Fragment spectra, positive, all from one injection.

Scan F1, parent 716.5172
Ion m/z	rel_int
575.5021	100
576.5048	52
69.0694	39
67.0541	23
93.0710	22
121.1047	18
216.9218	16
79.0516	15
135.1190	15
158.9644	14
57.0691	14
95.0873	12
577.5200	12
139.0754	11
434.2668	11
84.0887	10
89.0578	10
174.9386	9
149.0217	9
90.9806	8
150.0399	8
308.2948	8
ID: Low-mass fragments fit 69.0694 C5H9+, 67.0541 C5H7+. Formula: undetermined. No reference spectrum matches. Observed at 16.6 min.

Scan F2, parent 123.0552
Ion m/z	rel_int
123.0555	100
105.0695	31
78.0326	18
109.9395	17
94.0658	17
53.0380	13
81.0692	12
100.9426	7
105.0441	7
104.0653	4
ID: Best ion formula, uncertain: C6H7N2O+. Observed at 16.6 min.

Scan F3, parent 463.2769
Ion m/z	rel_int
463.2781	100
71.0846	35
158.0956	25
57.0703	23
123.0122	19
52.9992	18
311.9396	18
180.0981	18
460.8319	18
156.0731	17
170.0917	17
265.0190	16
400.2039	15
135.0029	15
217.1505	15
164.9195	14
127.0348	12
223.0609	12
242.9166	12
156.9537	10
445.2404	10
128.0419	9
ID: Low-mass fragments fit 170.0917 C7H12N3O2+, 57.0703 C4H9+. Formula: undetermined. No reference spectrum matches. Observed at 17.3 min.

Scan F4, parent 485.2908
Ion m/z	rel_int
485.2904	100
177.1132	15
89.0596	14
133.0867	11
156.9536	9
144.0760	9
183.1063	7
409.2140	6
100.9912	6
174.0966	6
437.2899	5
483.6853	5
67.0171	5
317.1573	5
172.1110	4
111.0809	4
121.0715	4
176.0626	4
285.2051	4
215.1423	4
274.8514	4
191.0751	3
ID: Low-mass fragments fit 133.0867 C6H13O3+, 111.0809 C7H11O+, 89.0596 C4H9O2+. Often a marker: 133.0867 (polyethylene glycol unit), 89.0596 (polyethylene glycol unit); isomers are possible. Formula: undetermined. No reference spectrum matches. Observed at 17.3 min.

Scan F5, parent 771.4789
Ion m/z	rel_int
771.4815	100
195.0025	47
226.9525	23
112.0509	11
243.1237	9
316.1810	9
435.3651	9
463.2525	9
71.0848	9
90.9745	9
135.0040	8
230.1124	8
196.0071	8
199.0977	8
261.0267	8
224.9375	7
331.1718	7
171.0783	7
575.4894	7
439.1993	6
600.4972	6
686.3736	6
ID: Low-mass fragments fit 71.0848 C5H11+. Formula: undetermined. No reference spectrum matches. Observed at 17.3 min.

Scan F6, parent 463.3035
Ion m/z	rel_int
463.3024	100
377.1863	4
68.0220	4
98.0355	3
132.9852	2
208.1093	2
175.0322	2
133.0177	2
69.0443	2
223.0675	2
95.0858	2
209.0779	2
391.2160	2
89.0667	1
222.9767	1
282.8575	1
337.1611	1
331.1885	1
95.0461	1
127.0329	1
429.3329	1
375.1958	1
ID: Low-mass fragments fit 95.0858 C7H11+, 69.0443 C3H5N2+. Formula: undetermined. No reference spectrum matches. Observed at 17.4 min.

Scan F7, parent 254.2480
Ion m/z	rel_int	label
83.0859	100	C6H11+ (loss of C10H21NO)
55.0534	60	C4H7+ (loss of C12H25NO)
109.1004	39	C8H13+ (loss of C8H19NO)
69.0687	35
97.1016	34	C7H13+ (loss of C9H19NO)
57.0690	27	C4H9+ (loss of C12H23NO)
97.0651	21	C6H9O+ (loss of C10H23N)
114.0903	20
219.2120	20
81.0680	19
95.0873	18
111.1154	17
121.1011	16	C9H13+ (loss of C7H19NO)
107.0862	13	C8H11+ (loss of C8H21NO)
125.0988	13
71.0847	12	C5H11+ (loss of C11H21NO)
151.1503	11
220.2158	11
55.0184	11	C3H3O+ (loss of C13H29N)
170.1526	10
134.0193	10
142.1239	10
ID: Composition C16H32NO+; not identified further. A better scan would help confirm this. Observed at 17.8 min.

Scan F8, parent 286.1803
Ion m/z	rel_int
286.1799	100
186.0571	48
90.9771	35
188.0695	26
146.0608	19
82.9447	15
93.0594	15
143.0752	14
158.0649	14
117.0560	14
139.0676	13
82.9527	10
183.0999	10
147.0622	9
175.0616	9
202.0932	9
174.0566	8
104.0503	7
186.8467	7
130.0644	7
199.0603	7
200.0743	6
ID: Best ion formula, uncertain: C18H24NO2+. This spectrum alone may not be enough to confirm it. Some main peaks are unassigned, so the spectrum may be mixed. Observed at 18.2 min.

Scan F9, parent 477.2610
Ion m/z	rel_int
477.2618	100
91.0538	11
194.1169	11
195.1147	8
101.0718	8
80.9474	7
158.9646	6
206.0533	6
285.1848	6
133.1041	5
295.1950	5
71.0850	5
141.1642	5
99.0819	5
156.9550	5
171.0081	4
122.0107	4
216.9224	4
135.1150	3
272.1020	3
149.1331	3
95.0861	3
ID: Best ion formula, uncertain: C28H38NaO5+. Another ion of the same compound would help confirm this. Observed at 18.7 min.

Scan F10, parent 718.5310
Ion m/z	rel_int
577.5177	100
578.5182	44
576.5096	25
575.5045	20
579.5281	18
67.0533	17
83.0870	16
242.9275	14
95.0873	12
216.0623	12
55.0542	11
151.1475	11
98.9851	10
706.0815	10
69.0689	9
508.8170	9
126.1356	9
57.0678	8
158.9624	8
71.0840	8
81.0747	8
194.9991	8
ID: Best ion formula, uncertain: C35H76NO13+. This spectrum alone may not be enough to confirm it. Observed at 18.7 min.

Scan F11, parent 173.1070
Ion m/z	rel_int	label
173.1074	100	C11H13N2+ (precursor)
67.0540	21	C5H7+ (loss of C6H6N2)
109.1006	11
55.0539	5	C4H7+ (loss of C7H6N2)
110.1029	5
132.1060	4
118.0639	4
91.0540	4	C7H7+ (loss of C4H6N2)
85.0628	4
117.0578	4	C8H7N+•
155.0627	3
83.0855	3
106.0656	3	C7H8N+ (loss of C4H5N)
65.0391	3	C5H5+ (loss of C6H8N2)
90.0470	3	C7H6+•
120.0935	3	C9H12+•
78.0444	3
105.0473	2
144.0685	2	C9H8N2+•
118.1082	2
69.0688	2
104.0630	2	C8H8+•
ID: Best ion formula, uncertain: C11H13N2+. Observed at 18.8 min.

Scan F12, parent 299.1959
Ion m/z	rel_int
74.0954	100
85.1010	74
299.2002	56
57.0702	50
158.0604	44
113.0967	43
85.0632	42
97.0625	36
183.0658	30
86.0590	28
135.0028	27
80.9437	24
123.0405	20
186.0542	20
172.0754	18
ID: Low-mass fragments fit 113.0967 C7H13O+, 85.1010 C6H13+, 57.0702 C4H9+. Formula: undetermined. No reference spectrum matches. Observed at 18.8 min.

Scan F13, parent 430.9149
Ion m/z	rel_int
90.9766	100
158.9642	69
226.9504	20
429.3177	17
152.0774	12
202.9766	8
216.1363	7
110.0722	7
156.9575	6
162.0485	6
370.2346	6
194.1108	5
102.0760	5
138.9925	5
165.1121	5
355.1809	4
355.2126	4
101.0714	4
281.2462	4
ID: Reads as inorganic or metal-containing ion. Observed at 19.8 min.

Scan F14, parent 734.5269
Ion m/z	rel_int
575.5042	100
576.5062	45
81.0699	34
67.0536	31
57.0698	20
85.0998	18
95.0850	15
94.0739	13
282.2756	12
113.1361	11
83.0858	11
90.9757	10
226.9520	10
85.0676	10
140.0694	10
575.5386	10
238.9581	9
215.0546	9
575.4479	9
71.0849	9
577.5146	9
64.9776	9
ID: Low-mass fragments fit 95.0850 C7H11+, 83.0858 C6H11+, 81.0699 C6H9+, 71.0849 C5H11+, 67.0536 C5H7+, 57.0698 C4H9+. Formula: undetermined. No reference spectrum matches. Observed at 19.9 min.

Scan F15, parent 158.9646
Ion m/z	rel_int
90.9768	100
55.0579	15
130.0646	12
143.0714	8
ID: Reads as inorganic or metal-containing ion. A better scan would help confirm this. Observed at 20.2 min.

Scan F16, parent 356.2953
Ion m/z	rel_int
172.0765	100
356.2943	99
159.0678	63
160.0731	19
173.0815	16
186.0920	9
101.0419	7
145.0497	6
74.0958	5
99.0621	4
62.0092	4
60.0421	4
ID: Ranked ion formulas (unconfirmed): C24H38NO+, score 0.82. The first would be C24H37NO as [M+H]+. Under C24H38NO+: peaks explained: 186.0920 C12H12NO+, 172.0765 C11H10NO+, 74.0958 C4H12N+. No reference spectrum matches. Observed at 20.3 min.

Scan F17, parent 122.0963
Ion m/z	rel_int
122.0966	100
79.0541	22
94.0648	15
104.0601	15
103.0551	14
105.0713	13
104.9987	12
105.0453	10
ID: Ion C8H12N+, likely [M+H]+ of C8H11N; structure open. Observed at 20.5 min.

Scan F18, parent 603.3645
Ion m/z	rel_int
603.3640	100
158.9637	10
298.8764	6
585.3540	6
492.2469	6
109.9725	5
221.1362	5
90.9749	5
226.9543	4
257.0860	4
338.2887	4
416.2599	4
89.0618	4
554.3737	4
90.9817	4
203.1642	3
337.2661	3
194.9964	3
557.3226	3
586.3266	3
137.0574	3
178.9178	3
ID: Mass differences fit H2O to 585.3540, C2H6O to 557.3226. Formula: undetermined. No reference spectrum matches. Observed at 20.7 min.

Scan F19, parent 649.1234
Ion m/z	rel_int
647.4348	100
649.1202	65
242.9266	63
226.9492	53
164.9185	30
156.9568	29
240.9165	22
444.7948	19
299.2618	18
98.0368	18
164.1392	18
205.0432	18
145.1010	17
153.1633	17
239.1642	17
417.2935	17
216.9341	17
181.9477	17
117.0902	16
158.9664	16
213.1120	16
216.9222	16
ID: Low-mass fragments fit 164.1392 C6H18N3O2+, 153.1633 C11H21+, 145.1010 C11H13+. Formula: undetermined. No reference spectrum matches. Observed at 20.8 min.

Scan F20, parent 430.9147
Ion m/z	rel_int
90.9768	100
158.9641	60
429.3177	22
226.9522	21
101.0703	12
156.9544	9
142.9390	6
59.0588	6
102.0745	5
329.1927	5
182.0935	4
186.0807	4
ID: Reads as salt cluster ion (C6H6O12Na7+). Observed at 20.8 min.

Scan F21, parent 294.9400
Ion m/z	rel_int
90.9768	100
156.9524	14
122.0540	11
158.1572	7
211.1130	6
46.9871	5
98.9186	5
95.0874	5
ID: Reads as salt cluster ion (C4O4F6Na3+). Observed at 20.8 min.

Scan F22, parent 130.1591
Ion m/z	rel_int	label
88.1112	100	C5H14N+ (loss of C3H6)
130.1598	54	C8H20N+ (precursor)
86.0968	16	C5H12N+ (loss of C3H8)
84.0787	12
58.0648	12	C3H8N+ (loss of C5H12)
69.0437	8
89.1158	8
46.0639	5
ID: Composition C8H20N+; not identified further. Likely class: Organonitrogen compounds. A better scan would help confirm this. Observed at 21.0 min.

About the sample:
Organism or sample type: Pseudomonas aeruginosa
MS platform: timsTOF Pro
Preparation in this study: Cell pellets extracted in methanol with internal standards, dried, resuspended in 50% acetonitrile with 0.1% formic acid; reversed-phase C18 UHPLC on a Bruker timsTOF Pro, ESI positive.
Time: grown to OD600 about 2
Strain: isolate Psae1439
Material: bacterial cell pellet
Medium: LB medium
Method: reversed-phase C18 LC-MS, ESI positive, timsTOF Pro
Extract: methanol
Project: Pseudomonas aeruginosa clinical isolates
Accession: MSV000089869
